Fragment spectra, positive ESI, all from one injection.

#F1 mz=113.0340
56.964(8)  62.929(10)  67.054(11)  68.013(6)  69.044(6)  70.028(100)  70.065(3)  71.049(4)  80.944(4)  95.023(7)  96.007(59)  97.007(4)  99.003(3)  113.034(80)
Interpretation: Mass differences fit NH3 to 96.007, HNCO to 70.028. [M+H]+ of C4H4N2O2; best candidate, uncertain: Uracil, O=c1cc[nH]c(=O)[nH]1. Likely class: Diazines. Estimated probability 0.61. Retention time: 487 s.
Chance of each structure for C4H4N2O2 [M+H]+: Uracil, O=c1cc[nH]c(=O)[nH]1: 61% | other: 39%

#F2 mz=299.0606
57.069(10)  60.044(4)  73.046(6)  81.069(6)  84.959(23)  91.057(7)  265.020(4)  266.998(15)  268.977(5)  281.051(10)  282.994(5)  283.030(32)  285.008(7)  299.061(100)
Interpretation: Low-mass fragments fit 81.069 C6H9+, 60.044 C2H6NO+, 57.069 C4H9+. No confident formula. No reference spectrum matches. Retention time: 487 s.

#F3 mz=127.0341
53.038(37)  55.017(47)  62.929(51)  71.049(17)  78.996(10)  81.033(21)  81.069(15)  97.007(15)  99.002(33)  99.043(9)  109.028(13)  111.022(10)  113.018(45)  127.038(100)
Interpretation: Mass differences fit C2H4 to 99.002. Low-mass fragments fit 71.049 C4H7O+. No confident formula. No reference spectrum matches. Retention time: 488 s.

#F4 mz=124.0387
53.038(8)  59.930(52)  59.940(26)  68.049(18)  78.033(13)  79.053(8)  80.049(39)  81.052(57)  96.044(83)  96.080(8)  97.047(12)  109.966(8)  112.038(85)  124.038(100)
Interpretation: Mass differences fit CO to 96.044, CO2 to 80.049, CH2O2 to 78.033. Ion C6H6NO2+, likely [M+H]+ of C6H5NO2; structure open. Estimated probability 0.72. Retention time: 488 s.
Chance of each structure for C6H5NO2 [M+H]+: nicotinic acid, O=C(O)c1cccnc1: 22% | 5-hydroxypyridine-2-carbaldehyde, O=Cc1ccc(O)cn1: 11% | other: 67%

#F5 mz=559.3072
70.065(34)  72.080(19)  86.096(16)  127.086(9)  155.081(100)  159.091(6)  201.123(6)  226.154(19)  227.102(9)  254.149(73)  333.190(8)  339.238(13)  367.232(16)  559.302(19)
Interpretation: Ion C24H43N6O9+, likely [M+H]+ of C24H42N6O9; structure open. Likely class: Polypeptides. This scan alone may not settle the call. Estimated probability 0.91. Retention time: 489 s.
Chance of each structure for C24H42N6O9 [M+H]+: CC(C)CC(NC(=O)C(NC(=O)CNC(=O)C1CCCN1)C(C)C)C(=O)NC(CO)C(=O)NC(CO)C(=O)O: 21% | CCC(C)C(NC(=O)C(NC(=O)CNC(=O)C1CCCN1)C(C)C)C(=O)NC(CO)C(=O)NC(CO)C(=O)O (in silico): 3% | other: 76%

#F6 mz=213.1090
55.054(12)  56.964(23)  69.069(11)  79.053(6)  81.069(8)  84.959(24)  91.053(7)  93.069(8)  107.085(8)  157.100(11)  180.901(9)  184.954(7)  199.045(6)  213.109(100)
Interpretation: Low-mass fragments fit 69.069 C5H9+, 55.054 C4H7+. No confident formula. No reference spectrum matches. Retention time: 489 s.

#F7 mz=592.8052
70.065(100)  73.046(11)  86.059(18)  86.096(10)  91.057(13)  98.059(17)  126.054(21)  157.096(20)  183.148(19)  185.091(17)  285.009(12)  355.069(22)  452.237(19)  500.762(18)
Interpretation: Low-mass fragments fit 157.096 C7H13N2O2+, 126.054 C6H8NO2+, 98.059 C5H8NO+, 86.059 C4H8NO+, 70.065 C4H8N+. No confident formula. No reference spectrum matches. Retention time: 490 s.

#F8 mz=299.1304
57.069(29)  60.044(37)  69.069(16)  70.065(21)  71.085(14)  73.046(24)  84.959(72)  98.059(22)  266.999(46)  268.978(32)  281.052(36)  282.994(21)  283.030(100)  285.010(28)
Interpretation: Low-mass fragments fit 98.059 C5H8NO+, 70.065 C4H8N+, 69.069 C5H9+, 60.044 C2H6NO+, 57.069 C4H9+. No confident formula. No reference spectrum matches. Retention time: 490 s.

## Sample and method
Organism: Homo sapiens
Acquired on: Orbitrap Fusion Lumos
Method: C18 HSS T3, positive mode
Extract: cold ethanol protein precipitation
Group: suite 3 material B
Material: plasma (NIST RM 8231 suite)
Title: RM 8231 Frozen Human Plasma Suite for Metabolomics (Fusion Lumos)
